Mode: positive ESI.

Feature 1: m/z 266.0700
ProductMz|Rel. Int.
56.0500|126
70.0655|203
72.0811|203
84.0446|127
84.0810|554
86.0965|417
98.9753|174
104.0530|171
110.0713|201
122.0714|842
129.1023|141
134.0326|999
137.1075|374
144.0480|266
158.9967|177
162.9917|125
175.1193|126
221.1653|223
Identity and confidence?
Low-mass fragments fit 122.0714 C6H8N3+, 110.0713 C5H8N3+, 86.0965 C5H12N+, 84.0810 C5H10N+, 84.0446 C4H6NO+, 72.0811 C4H10N+, 70.0655 C4H8N+, 56.0500 C3H6N+. Formula: undetermined. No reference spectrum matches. RT 0.3 min.

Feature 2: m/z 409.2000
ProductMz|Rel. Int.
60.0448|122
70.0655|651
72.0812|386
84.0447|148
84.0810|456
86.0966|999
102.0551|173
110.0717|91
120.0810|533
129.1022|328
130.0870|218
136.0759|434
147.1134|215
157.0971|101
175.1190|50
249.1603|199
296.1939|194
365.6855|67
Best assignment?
Tentative formulas, best first: C17H33N2O7S+ 0.58. If C17H33N2O7S+: assigned ions: 249.1603 C14H21N2O2+, 157.0971 C7H13N2O2+, 147.1134 C6H15N2O2+, 136.0759 C8H10NO+, 130.0870 C6H12NO2+, 129.1022 C6H13N2O+, 120.0810 C8H10N+, 102.0551 C4H8NO2+, 86.0966 C5H12N+, 84.0810 C5H10N+, 84.0447 C4H6NO+, 72.0812 C4H10N+, 70.0655 C4H8N+, 60.0448 C2H6NO+. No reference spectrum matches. RT 0.7 min.

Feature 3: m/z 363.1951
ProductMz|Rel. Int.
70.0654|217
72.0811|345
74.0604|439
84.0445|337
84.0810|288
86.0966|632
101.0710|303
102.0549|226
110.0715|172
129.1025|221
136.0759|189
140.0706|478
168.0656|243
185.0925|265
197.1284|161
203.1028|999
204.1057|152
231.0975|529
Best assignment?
Best ion formula, uncertain: C16H31N2O5S+. Estimated probability 0.59. RT 1.0 min.
Annotated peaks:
231.0975 = C9H15N2O5+
203.1028 = C8H15N2O4+
197.1284 = C10H17N2O2+
185.0925 = C8H13N2O3+
168.0656 = C8H10NO3+
140.0706 = C7H10NO2+
136.0759 = C8H10NO+
129.1025 = C6H13N2O+
102.0549 = C4H8NO2+
101.0710 = C4H9N2O+
86.0966 = C5H12N+
84.0810 = C5H10N+
84.0445 = C4H6NO+
74.0604 = C3H8NO+
72.0811 = C4H10N+
70.0654 = C4H8N+
Structure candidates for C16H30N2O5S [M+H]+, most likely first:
CSCCC(NC(=O)C(CC(C)C)NC(=O)OC(C)(C)C)C(=O)O: 44%
none of these: 56%

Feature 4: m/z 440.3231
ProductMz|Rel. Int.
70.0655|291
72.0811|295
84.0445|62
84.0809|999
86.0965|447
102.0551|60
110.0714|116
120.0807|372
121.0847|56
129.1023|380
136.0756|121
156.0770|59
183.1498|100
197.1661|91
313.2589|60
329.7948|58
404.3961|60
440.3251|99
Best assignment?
Low-mass fragments fit 156.0770 C6H10N3O2+, 136.0756 C8H10NO+, 129.1023 C6H13N2O+, 120.0807 C8H10N+, 110.0714 C5H8N3+, 102.0551 C4H8NO2+, 86.0965 C5H12N+, 84.0809 C5H10N+, 84.0445 C4H6NO+, 72.0811 C4H10N+, 70.0655 C4H8N+. Tentative formulas, best first: C22H42N5O4+ 0.25. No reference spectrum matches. RT 1.0 min.

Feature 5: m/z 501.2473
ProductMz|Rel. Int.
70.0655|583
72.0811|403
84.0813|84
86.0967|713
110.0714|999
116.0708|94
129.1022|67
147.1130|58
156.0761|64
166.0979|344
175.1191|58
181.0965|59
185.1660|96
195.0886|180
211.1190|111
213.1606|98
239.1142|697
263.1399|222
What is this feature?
Likely formula C24H32N6O6 ([M+H]+, ion C24H33N6O6+). Likely class: Polypeptides. A better scan would help confirm this. Estimated probability 0.87. RT 1.7 min.
Annotated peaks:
263.1399 = C14H19N2O3+
239.1142 = C10H15N4O3+
213.1606 = C11H21N2O2+
211.1190 = C9H15N4O2+
195.0886 = C8H11N4O2+
185.1660 = C10H21N2O+
181.0965 = C9H13N2O2+
175.1191 = C6H15N4O2+
166.0979 = C8H12N3O+
156.0761 = C6H10N3O2+
147.1130 = C6H15N2O2+
129.1022 = C6H13N2O+
116.0708 = C5H10NO2+
110.0714 = C5H8N3+
86.0967 = C5H12N+
84.0813 = C5H10N+
72.0811 = C4H10N+
70.0655 = C4H8N+
Structure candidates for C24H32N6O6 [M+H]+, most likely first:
CC(O)C(NC(=O)C(N)Cc1cnc[nH]1)C(=O)N1CCCC1C(=O)NC(Cc1ccccc1)C(=O)O (in silico): 17%
none of these: 83%

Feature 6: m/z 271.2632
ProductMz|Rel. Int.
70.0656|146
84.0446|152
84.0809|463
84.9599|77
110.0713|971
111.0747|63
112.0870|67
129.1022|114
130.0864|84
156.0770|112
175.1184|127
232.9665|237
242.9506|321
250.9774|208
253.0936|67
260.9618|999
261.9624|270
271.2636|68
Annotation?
Low-mass fragments fit 70.0656 C4H8N+. Formula: undetermined. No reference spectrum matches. RT 0.2 min.

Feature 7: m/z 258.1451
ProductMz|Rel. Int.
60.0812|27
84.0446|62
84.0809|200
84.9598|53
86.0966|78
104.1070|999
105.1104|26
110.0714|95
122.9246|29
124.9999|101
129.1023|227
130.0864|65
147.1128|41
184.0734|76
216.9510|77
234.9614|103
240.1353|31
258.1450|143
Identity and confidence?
Best ion formula, uncertain: C11H20N3O4+. Estimated probability 0.54. RT 0.2 min.
Annotated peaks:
258.1450 = C11H20N3O4+ precursor
147.1128 = C6H15N2O2+
130.0864 = C6H12NO2+
129.1023 = C6H13N2O+
110.0714 = C5H8N3+
104.1070 = C5H14NO+
86.0966 = C5H12N+
84.0809 = C5H10N+
84.0446 = C4H6NO+
Structure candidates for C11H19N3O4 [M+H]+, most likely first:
PyroGlu-Lys, NCCCCC(NC(=O)C1CCC(=O)N1)C(=O)O: 30%
none of these: 70%

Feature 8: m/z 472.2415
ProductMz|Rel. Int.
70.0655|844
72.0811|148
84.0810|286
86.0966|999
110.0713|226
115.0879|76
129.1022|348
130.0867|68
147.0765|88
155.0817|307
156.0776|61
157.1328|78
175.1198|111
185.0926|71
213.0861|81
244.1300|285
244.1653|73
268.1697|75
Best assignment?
Likely formula C20H33N5O8 ([M+H]+, ion C20H34N5O8+). Likely class: Polypeptides. Estimated probability 0.86. RT 0.8 min.
Annotated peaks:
268.1697 = C18H22NO+
244.1653 = C11H22N3O3+
244.1300 = C10H18N3O4+
185.0926 = C8H13N2O3+
175.1198 = C6H15N4O2+
157.1328 = C8H17N2O+
156.0776 = C6H10N3O2+
155.0817 = C7H11N2O2+
147.0765 = C5H11N2O3+
130.0867 = C6H12NO2+
129.1022 = C6H13N2O+
110.0713 = C5H8N3+
86.0966 = C5H12N+
84.0810 = C5H10N+
72.0811 = C4H10N+
70.0655 = C4H8N+

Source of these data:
Organism: Mus musculus
MS platform: Q Exactive
Study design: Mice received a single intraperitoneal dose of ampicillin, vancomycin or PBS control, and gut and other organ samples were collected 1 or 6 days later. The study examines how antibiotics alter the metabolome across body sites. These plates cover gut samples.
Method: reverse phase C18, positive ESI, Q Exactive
Material: caecum
Extract: methanol-water (1:1)
Data set: ABX 3D Mouse Plates 1-16
Accession: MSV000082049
